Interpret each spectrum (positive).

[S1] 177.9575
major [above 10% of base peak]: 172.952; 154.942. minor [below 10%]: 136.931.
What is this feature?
Likely inorganic or metal-containing ion. It comes off at 21 s.

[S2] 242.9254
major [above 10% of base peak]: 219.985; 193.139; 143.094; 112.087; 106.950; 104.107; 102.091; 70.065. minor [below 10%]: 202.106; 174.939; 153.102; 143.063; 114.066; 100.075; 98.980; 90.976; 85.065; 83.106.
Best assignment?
Likely inorganic or metal-containing ion. A better scan would help confirm this. It comes off at 18 s.

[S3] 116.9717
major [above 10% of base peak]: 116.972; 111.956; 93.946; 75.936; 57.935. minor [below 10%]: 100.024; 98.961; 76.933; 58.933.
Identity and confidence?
Likely inorganic or metal-containing ion. It comes off at 15 s.

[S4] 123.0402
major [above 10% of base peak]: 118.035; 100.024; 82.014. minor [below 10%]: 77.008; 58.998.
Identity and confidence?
Reads as magnesium adduct ion (MgC4H7N2O+). It comes off at 14 s.

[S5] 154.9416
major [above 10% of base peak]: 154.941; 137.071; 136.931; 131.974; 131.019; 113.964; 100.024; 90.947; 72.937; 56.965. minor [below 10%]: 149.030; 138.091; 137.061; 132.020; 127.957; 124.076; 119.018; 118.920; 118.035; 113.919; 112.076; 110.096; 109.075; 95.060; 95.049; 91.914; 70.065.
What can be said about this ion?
Likely inorganic or metal-containing ion. It comes off at 20 s.

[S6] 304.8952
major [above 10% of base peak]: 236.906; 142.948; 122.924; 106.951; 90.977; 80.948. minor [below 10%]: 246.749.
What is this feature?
Likely inorganic or metal-containing ion. It comes off at 16 s.

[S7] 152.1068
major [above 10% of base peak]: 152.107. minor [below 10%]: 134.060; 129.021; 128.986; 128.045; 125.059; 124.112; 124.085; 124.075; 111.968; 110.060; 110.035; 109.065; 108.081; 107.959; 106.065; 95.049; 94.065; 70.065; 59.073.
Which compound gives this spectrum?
Neutral losses: CO to 124.112, C2H4 to 124.075, C3H6 to 110.060, C2H6O to 106.065. Assigned ions: 124.075 C7H10NO+, 110.060 C6H8NO+, 108.081 C7H10N+. Ion formula C9H14NO+; adduct and structure open. It comes off at 26 s.
Chance of each structure for C9H13NO [M+H]+: Mearsine, CC1=NC2CC(=O)C1C(C)C2, p=0.13 | CC1CC(=O)C2=C1CCCN2, p=0.05 | 2,3-dimethyl-5,6,7,8-tetrahydropyrrolizin-1-one, CC1=C(C)N2CCCC2C1=O, p=0.04 | none of these, p=0.78

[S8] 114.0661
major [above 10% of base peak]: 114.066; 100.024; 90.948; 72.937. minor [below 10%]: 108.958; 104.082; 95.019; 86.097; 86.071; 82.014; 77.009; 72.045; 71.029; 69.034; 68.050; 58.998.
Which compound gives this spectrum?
Neutral losses: CO to 86.071. Assigned ions: 86.071 C3H8N3+, 72.045 C3H6NO+. Ion formula C4H8N3O+; adduct and structure open. It comes off at 17 s.

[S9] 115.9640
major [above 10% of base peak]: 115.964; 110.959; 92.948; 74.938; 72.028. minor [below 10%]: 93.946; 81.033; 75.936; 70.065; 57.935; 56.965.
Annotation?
Likely inorganic or metal-containing ion. It comes off at 14 s.

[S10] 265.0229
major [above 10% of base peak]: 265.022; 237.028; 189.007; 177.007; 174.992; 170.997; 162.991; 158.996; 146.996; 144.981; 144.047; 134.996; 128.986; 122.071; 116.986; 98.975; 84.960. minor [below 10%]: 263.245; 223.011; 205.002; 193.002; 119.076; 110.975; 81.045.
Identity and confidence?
Reads as calcium adduct ion (CaC7H13O8+). A better scan would help confirm this. It comes off at 21 s.

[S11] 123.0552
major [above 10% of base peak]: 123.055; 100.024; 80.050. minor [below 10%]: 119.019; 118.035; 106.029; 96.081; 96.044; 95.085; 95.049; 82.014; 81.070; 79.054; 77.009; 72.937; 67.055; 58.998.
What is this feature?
Neutral losses: HCN to 96.044, HNCO to 80.050. Fragment formulas: 106.029 C6H4NO+, 96.044 C5H6NO+, 80.050 C5H6N+. Best ion formula, uncertain: C6H7N2O+. It comes off at 21 s.

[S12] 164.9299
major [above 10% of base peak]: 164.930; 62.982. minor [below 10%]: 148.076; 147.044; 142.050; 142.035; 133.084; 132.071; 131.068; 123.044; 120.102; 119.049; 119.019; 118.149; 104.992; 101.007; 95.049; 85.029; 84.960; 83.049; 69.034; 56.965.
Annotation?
Unassigned. It comes off at 18 s.

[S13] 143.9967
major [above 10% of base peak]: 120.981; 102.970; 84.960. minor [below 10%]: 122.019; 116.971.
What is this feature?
Reads as calcium adduct ion (CaC4H5N2Na+). It comes off at 7 s.

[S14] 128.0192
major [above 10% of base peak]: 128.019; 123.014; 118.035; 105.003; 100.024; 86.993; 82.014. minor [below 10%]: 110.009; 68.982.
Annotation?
Reads as magnesium adduct ion (MgC3H6NO3+). It comes off at 15 s.

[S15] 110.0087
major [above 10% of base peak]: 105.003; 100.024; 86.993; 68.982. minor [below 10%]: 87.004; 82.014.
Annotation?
Reads as magnesium adduct ion (MgC3H4NO2+). It comes off at 14 s.

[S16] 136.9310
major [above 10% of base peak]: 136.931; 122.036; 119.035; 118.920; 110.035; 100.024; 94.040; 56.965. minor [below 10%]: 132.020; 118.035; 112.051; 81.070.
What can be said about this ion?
Neutral losses: H2O to 118.920, HPO3 to 56.965. It comes off at 18 s.

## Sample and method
Source given for the study: environmental samples
Mass spectrometer: Q Exactive
Preparation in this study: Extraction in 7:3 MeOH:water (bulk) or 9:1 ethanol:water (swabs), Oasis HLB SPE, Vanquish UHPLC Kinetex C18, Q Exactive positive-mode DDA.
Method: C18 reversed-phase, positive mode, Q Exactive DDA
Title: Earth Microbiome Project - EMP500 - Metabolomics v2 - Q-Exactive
